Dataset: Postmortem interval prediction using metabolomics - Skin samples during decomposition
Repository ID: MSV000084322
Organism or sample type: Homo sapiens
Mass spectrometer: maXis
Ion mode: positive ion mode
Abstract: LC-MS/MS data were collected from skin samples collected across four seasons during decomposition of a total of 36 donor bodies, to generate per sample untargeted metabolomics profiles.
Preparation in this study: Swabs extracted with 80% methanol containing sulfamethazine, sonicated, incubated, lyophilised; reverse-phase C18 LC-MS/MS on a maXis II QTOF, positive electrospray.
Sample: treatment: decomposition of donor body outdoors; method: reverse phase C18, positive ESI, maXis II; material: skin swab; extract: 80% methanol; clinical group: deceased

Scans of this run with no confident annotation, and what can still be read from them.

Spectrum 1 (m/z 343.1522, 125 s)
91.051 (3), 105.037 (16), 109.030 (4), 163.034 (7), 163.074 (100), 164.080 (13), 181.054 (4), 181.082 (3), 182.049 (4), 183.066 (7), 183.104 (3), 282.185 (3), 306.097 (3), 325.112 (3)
Likely Di(propylene glycol) dibenzoate, CC(COCC(C)OC(=O)c1ccccc1)OC(=O)c1ccccc1 (C20H22O5, [M+H]+). A better scan would help confirm this. (p = 0.78).
Ranked candidates for C20H22O5 [M+H]+: 0.78 Di(propylene glycol) dibenzoate, CC(COCC(C)OC(=O)c1ccccc1)OC(=O)c1ccccc1; 0.04 3-(3-benzoyloxypropoxy)propyl benzoate, O=C(OCCCOCCCOC(=O)c1ccccc1)c1ccccc1; 0.18 other
Fragment ions: 109.030 C6H5O2+; 163.074 C10H11O2+ (piece *CC(C)OC(=O)c1ccccc1); 183.066 C9H11O4+

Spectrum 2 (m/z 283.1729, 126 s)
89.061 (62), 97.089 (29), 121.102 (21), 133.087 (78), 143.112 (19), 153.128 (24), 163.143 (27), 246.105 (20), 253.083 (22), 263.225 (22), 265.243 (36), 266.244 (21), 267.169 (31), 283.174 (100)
Tentative composition C12H27O7+. A better scan would help confirm this.

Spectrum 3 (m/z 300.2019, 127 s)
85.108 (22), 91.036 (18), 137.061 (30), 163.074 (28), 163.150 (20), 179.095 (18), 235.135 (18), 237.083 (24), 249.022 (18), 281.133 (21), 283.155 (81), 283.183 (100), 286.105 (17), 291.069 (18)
Tentative composition C12H30NO7+. A better scan would help confirm this. Much of the strong signal is not assigned to this ion.

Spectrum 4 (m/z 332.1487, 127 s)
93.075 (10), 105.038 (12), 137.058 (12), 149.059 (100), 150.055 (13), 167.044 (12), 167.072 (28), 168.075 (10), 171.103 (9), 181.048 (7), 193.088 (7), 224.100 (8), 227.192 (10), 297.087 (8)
Tentative composition C18H22NO5+. (p = 0.59).
Ranked candidates for C18H18O5 [M+NH4]+: 0.10 Diethylene glycol dibenzoate, O=C(OCCOCCOC(=O)c1ccccc1)c1ccccc1; 0.90 other
Fragment ions: 137.058 C8H9O2+; 149.059 C9H9O2+; 150.055 C8H8NO2+; 167.072 C9H11O3+; 171.103 C9H15O3+

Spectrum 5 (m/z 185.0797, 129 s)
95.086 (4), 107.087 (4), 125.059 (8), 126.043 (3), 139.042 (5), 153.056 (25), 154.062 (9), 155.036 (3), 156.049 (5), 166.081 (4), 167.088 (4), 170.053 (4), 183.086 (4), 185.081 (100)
Likely formula C9H12O4 ([M+H]+, ion C9H13O4+). (p = 0.88).
Ranked candidates for C9H12O4 [M+H]+: 0.30 3,4,5-Trimethoxyphenol, COc1cc(O)cc(OC)c1OC; 0.09 COC(=O)C1=C(O)C(C)C=C(O)C1; 0.08 2,4,5-trimethoxyphenol, COc1cc(OC)c(OC)cc1O; 0.04 2,3,5-trimethoxyphenol, COc1cc(O)c(OC)c(OC)c1; 0.49 other
Fragment ions: 95.086 C7H11+ (C2H2O4 lost); 107.087 C8H11+ (CH2O4 lost); 125.059 C7H9O2+ (C2H4O2 lost); 153.056 C8H9O3+ (CH4O lost); 185.081 C9H13O4+ precursor

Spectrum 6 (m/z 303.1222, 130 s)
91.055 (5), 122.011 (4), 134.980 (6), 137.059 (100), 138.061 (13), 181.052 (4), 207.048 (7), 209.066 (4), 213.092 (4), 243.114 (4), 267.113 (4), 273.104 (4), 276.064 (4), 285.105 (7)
Likely formula C17H18O5 ([M+H]+, ion C17H19O5+). A better scan would help confirm this. (p = 0.78).
Fragment ions: 91.055 C7H7+; 137.059 C8H9O2+; 181.052 C9H9O4+; 213.092 C14H13O2+ (C3H6O3 lost)

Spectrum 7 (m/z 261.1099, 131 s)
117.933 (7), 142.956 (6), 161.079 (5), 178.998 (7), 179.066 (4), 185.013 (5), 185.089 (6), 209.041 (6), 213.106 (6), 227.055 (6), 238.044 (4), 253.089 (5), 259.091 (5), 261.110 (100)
Tentative composition C13H18NaO4+. This ion alone may not settle the call.

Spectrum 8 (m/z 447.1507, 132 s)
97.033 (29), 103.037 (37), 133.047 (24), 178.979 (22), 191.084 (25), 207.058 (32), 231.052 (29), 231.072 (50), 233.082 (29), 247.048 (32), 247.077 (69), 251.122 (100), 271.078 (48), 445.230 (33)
Ranked ion formulas (unconfirmed): C20H23N4O8+ (90% of fragment height). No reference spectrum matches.

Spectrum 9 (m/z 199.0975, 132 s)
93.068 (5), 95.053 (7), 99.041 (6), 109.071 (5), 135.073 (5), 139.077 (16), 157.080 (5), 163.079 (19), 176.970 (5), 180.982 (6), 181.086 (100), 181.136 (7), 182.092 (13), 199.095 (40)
The ion is C10H15O4+. A better scan would help confirm this. (p = 0.95).
Fragment ions: 139.077 C8H11O2+ (C2H4O2 lost); 181.086 C10H13O3+ (H2O lost); 199.095 C10H15O4+ precursor

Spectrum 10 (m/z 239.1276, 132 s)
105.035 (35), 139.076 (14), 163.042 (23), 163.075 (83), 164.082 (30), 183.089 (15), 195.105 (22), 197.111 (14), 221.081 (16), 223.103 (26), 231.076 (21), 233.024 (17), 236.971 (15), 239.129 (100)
The ion is C13H19O4+. A better scan would help confirm this.

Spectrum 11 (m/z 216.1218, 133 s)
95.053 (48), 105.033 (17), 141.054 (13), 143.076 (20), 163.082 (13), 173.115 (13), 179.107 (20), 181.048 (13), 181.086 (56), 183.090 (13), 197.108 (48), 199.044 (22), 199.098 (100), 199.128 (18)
Tentative composition C10H18NO4+.

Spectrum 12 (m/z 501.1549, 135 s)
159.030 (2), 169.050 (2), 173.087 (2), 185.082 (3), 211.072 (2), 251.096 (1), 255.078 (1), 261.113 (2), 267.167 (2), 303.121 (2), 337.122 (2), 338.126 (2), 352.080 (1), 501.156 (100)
[M+Na]+ of C20H30O13; a weak lead is Kelampayoside A, COc1cc(OC2OC(COC3OCC(O)(CO)C3O)C(O)C(O)C2O)cc(OC)c1OC or something close to it. This ion alone may not settle the call. (p = 0.52).
Fragment ions: 159.030 C6H7O5+; 169.050 C8H9O4+; 185.082 C9H13O4+; 211.072 C12H12NaO2+

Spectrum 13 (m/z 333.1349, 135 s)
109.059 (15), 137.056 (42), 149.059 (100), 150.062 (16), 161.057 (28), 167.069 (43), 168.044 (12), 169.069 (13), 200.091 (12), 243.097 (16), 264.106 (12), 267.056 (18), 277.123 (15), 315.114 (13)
Tentative composition C18H21O6+. This ion alone may not settle the call. Much of the strong signal is not assigned to this ion.

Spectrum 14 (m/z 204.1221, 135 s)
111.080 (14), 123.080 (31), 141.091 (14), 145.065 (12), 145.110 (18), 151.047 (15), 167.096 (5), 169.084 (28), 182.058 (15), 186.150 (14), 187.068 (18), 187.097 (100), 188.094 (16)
Tentative composition C9H18NO4+. (p = 0.89).
Fragment ions: 111.080 C7H11O+ (C2H7NO3 lost); 123.080 C8H11O+ (CH7NO3 lost); 141.091 C8H13O2+ (CH5NO2 lost); 187.097 C9H15O4+ (NH3 lost)

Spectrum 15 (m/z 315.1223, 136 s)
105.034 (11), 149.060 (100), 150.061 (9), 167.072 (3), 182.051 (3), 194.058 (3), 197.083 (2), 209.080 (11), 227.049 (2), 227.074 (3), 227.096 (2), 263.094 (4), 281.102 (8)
Likely Diethylene glycol dibenzoate, O=C(OCCOCCOC(=O)c1ccccc1)c1ccccc1 (C18H18O5, [M+H]+). (p = 0.80).
Ranked candidates for C18H18O5 [M+H]+: 0.80 Diethylene glycol dibenzoate, O=C(OCCOCCOC(=O)c1ccccc1)c1ccccc1; 0.20 other
Fragment ions: 105.034 C7H5O+ benzoyl; 149.060 C9H9O2+ (piece *CCOC(=O)c1ccccc1); 209.080 C11H13O4+ (piece *OCCOCCOC(=O)c1ccccc1)

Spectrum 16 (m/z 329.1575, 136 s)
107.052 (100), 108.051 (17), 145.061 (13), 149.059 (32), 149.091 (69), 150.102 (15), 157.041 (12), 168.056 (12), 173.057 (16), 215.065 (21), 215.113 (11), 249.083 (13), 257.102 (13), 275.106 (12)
Tentative composition C16H25O7+. A better scan would help confirm this. Much of the strong signal is not assigned to this ion.

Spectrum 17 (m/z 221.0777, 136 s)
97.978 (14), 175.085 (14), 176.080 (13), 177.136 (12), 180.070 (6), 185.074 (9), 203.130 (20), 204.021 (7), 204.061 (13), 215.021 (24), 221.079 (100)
Tentative composition C10H14NaO4+. This ion alone may not settle the call.

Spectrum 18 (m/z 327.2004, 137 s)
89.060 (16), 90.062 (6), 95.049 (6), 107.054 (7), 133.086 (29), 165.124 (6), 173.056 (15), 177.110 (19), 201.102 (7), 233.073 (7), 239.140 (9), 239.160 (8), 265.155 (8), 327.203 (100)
[M+H]+ of C14H30O8; best candidate, uncertain: heptaethylene glycol, OCCOCCOCCOCCOCCOCCOCCO.

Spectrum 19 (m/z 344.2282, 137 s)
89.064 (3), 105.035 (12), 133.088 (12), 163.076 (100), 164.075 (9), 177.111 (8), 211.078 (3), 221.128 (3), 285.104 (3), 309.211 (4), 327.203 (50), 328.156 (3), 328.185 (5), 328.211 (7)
Likely heptaethylene glycol, OCCOCCOCCOCCOCCOCCOCCO (C14H30O8, [M+NH4]+). (p = 0.88).
Ranked candidates for C14H30O8 [M+NH4]+: 0.88 heptaethylene glycol, OCCOCCOCCOCCOCCOCCOCCO; 0.12 other
Fragment ions: 105.035 C7H5O+; 133.088 C6H13O3+ (piece *CCOCCOCCO); 163.076 C10H11O2+; 177.111 C8H17O4+ (piece *CCOCCOCCOCCO); 327.203 C14H31O8+ (NH3 lost)

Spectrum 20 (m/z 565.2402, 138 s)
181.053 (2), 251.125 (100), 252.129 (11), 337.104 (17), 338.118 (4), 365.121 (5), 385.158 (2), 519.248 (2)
Tentative composition C30H38NaO9+. (p = 0.57).
Fragment ions: 251.125 C12H20NaO4+

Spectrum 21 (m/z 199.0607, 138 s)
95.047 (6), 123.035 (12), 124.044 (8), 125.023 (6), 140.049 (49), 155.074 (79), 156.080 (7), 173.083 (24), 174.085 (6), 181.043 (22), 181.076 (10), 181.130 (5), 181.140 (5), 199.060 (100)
Likely formula C9H10O5 ([M+H]+, ion C9H11O5+).

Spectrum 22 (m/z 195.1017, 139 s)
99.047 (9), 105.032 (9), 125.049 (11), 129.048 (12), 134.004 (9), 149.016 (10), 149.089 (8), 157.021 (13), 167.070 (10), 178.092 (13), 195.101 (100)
Tentative composition C11H15O3+. A better scan would help confirm this.

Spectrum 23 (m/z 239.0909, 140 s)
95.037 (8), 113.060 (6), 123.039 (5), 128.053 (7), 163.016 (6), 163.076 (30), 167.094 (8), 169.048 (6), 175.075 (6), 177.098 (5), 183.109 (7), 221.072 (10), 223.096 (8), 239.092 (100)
Tentative composition C12H15O5+. A better scan would help confirm this.

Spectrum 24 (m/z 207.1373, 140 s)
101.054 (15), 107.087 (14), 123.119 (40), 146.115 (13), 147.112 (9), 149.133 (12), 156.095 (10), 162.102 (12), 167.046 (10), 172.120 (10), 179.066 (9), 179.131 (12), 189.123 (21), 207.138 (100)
The ion is C13H19O2+. A better scan would help confirm this.

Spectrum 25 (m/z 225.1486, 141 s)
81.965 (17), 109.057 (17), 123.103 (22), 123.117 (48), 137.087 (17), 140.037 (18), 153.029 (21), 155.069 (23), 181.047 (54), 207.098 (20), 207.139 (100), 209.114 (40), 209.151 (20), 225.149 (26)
Tentative composition C13H21O3+. Much of the strong signal is not assigned to this ion.

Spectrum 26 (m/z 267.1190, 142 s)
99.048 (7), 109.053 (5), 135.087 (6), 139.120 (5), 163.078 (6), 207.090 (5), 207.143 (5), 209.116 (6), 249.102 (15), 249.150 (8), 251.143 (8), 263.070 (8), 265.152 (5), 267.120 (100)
Tentative composition C14H19O5+. A better scan would help confirm this.

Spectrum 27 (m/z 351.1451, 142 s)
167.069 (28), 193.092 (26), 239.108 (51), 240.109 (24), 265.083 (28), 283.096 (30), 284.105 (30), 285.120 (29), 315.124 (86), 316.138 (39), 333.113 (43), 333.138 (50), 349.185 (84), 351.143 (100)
Precursor loses H2O to 333.138, 2 H2O to 315.124. No formula scored well. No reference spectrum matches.

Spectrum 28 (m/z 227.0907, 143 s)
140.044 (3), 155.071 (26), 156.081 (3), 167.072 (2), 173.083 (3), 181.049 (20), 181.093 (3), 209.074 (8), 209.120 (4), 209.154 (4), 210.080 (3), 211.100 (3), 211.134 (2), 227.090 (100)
Likely formula C11H14O5 ([M+H]+, ion C11H15O5+). (p = 0.81).
Ranked candidates for C11H14O5 [M+H]+: 0.29 COc1cc(C(=O)CCO)cc(OC)c1O; 0.71 other
Fragment ions: 155.071 C8H11O3+ (C3H4O2 lost); 167.072 C9H11O3+ (C2H4O2 lost); 181.049 C9H9O4+ (C2H6O lost); 227.090 C11H15O5+ precursor

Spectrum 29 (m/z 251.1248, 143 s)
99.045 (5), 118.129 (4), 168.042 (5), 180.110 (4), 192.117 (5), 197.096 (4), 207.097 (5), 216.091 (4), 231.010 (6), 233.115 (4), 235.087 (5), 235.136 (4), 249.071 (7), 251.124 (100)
Tentative composition C12H20NaO4+. This ion alone may not settle the call.
